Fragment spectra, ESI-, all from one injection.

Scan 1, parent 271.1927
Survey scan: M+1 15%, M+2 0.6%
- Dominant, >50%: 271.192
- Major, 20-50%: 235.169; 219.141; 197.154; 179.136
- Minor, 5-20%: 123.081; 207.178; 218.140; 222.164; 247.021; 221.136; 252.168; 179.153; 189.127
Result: Tentative composition C15H27O4-. This scan alone may not settle the call. Eluted at 0.5 min. Collision energy 20.

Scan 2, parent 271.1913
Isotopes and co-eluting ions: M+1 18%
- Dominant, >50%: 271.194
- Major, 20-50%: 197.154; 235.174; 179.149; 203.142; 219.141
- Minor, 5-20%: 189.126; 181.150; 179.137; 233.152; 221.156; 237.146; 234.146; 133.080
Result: Tentative composition C15H27O4-. Eluted at 0.5 min. Collision energy 20.

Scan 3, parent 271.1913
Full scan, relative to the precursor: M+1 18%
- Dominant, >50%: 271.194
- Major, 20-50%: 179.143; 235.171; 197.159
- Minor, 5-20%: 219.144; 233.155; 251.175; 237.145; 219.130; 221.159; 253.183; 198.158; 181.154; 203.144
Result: Tentative composition C15H27O4-. Eluted at 0.5 min. Collision energy 20.

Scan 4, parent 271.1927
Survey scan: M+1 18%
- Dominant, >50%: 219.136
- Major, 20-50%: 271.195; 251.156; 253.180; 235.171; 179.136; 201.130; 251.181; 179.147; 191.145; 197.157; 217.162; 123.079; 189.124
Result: Tentative composition C15H27O4-. This scan alone may not settle the call. Much of the strong signal is not assigned to this ion. Eluted at 0.5 min. Collision energy 20.

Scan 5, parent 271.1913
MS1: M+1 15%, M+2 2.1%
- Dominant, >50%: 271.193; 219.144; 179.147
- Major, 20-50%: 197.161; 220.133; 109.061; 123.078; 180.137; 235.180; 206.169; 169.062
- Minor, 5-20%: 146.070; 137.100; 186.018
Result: Tentative composition C15H27O4-. This scan alone may not settle the call. Much of the strong signal is not assigned to this ion. Eluted at 0.5 min. Collision energy 20.

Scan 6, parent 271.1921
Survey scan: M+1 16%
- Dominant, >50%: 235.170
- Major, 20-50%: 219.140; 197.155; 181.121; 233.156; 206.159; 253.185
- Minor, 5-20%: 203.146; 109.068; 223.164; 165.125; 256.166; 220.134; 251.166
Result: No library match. Candidate ion formulas, none certain: C15H27O4- (score 0.86, explains 51%). Under C15H27O4-: main product ions: 235.170 C15H23O2-, 219.140 C14H19O2-, 203.146 C14H19O-, 197.155 C12H21O2-. Losses from the precursor: 2 H2O to 235.170. Eluted at 0.4 min. Collision energy 20.

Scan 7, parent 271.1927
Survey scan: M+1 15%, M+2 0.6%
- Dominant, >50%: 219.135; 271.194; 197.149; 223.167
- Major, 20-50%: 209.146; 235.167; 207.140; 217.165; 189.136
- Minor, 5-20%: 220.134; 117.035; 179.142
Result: Tentative composition C15H27O4-. This scan alone may not settle the call. Much of the strong signal is not assigned to this ion. Eluted at 0.5 min. Collision energy 20.

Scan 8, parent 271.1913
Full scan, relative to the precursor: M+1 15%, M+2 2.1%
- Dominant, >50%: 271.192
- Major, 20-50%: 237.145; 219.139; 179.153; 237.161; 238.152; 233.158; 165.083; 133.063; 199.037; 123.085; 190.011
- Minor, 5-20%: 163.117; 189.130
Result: Tentative composition C15H27O4-. This scan alone may not settle the call. Much of the strong signal is not assigned to this ion. Eluted at 0.5 min. Collision energy 20.

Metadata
Listed for the study as a whole: Oryza sativa, blank sample, Lactuca sativa var. capitata, Allium cepa
MS platform: Waters Xevo G2 Q-Tof
This injection: tissue: leaf; organism: Laurus nobilis
Data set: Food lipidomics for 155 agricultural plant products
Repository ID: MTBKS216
